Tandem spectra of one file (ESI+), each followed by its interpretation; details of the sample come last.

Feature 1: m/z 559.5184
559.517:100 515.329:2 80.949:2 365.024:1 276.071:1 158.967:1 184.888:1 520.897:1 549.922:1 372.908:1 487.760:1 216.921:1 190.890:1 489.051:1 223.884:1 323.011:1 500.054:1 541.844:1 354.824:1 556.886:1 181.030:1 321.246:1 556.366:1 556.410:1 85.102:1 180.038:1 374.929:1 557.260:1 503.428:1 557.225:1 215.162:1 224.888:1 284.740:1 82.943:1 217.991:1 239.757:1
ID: Composition C34H68N2NaO2+; not identified further. This ion alone may not settle the call. Elutes at 12.7 min.

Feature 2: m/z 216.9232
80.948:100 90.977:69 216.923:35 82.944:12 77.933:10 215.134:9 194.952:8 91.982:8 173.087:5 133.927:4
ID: Likely salt cluster ion: C2O2ClF3Na3+. (p = 0.97). Elutes at 13.2 min.

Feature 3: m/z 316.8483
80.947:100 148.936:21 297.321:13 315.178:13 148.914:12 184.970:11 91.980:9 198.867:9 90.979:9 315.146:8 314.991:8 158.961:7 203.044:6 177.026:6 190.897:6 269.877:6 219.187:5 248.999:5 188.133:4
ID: Reads as inorganic or metal-containing ion. This scan alone may not settle the call. (p = 0.67). Elutes at 13.4 min.

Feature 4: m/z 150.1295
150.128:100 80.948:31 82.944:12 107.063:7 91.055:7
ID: Composition C10H16N+; not identified further. Elutes at 13.4 min.

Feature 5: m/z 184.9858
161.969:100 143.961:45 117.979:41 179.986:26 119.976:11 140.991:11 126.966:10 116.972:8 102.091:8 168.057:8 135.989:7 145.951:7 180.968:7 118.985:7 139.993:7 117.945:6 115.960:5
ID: Reads as inorganic or metal-containing ion. (p = 0.80). Elutes at 13.1 min.

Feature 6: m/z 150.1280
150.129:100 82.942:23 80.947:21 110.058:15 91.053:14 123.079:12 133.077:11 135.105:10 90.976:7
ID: Composition C10H16N+; not identified further. This scan alone may not settle the call. Elutes at 12.8 min.

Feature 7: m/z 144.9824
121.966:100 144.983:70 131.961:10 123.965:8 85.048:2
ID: Reads as inorganic or metal-containing ion. (p = 0.80). Elutes at 13.3 min.

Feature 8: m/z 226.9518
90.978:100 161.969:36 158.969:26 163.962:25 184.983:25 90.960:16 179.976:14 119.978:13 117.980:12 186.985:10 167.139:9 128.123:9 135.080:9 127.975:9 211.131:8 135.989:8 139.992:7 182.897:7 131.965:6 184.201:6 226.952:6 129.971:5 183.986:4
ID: Reads as inorganic or metal-containing ion. This scan alone may not settle the call. (p = 0.78). Elutes at 13.0 min.

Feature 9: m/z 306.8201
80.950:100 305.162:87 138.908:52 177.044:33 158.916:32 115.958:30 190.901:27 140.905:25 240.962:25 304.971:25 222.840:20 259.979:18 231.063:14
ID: Reads as inorganic or metal-containing ion. This scan alone may not settle the call. (p = 0.78). Elutes at 12.8 min.

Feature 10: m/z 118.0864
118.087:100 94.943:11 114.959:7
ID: Tentative composition C5H12NO2+. This scan alone may not settle the call. Elutes at 13.0 min.

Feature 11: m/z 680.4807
663.455:100[C42H64O4P+ (NH3 lost)] 664.456:60 677.409:58 495.266:33[C30H40O4P+ (C12H27N lost)] 607.394:31[C38H56O4P+ (C4H11N lost)] 439.202:25[C26H32O4P+] 678.410:22 551.329:16[C34H48O4P+ (C8H19N lost)] 383.143:15[C22H24O4P+] 327.083:12 608.397:12 665.457:11 631.406:10 496.267:9 552.335:8 677.354:8 663.368:7 440.199:6[C25H31NO4P+] 363.178:5[C27H23O+] 87.044:4 678.472:4 233.184:4 307.109:4 80.948:3 251.047:3 622.822:3 138.971:3 346.989:3 632.418:3 680.476:3 553.334:3 319.206:3 384.138:3 551.246:3 287.182:3 676.434:3
ID: [M+NH4]+ of C42H63O4P; probably Tris(2,4-di-tert-butylphenyl)phosphate, CC(C)(C)c1ccc(OP(=O)(Oc2ccc(C(C)(C)C)cc2C(C)(C)C)Oc2ccc(C(C)(C)C)cc2C(C)(C)C)c(C(C)(C)C)c1 or a near isomer. Class: Organic phosphoric acids and derivatives. (p = 0.78). Elutes at 13.0 min.
Possible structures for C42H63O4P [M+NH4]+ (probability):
- Tris(2,4-di-tert-butylphenyl)phosphate, CC(C)(C)c1ccc(OP(=O)(Oc2ccc(C(C)(C)C)cc2C(C)(C)C)Oc2ccc(C(C)(C)C)cc2C(C)(C)C)c(C(C)(C)C)c1 (0.36)
- not listed (0.64)

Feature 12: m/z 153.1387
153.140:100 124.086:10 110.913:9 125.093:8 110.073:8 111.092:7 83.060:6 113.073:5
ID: Tentative composition C9H17N2+. Elutes at 13.3 min.

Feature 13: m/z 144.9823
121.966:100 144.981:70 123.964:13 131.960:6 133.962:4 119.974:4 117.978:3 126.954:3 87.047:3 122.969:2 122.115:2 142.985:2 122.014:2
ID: Reads as inorganic or metal-containing ion. (p = 0.80). Elutes at 12.7 min.

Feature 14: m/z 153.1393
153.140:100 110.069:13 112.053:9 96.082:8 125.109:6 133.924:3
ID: Tentative composition C9H17N2+. This scan alone may not settle the call. Elutes at 12.9 min.

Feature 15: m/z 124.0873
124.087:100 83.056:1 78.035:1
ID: Tentative composition C6H10N3+. This scan alone may not settle the call. Elutes at 13.2 min.

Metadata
Acquired on: maXis
Study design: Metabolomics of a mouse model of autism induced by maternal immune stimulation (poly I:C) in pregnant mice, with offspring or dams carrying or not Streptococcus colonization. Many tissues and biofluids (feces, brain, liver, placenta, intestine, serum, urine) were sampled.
Sample metadata: run type: pooled QC
Study: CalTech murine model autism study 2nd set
